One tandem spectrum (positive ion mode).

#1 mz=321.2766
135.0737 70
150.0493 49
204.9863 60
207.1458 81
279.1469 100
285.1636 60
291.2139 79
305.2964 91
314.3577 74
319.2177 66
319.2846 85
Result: Ion formula probably C19H38NaO2+. Another ion of the same compound would help confirm this. Some main peaks are unassigned, so the spectrum may be mixed. Observed at 383 s.

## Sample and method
Organism or sample type: Homo sapiens
Acquired on: maXis
Study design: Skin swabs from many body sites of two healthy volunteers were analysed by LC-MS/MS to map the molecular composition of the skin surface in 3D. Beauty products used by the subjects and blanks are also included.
Sample metadata: method: electrospray ionization (positive), C18 reverse phase, maXis Impact; extract: ethanol-water (1:1); material: skin swab; clinical group: healthy
Project: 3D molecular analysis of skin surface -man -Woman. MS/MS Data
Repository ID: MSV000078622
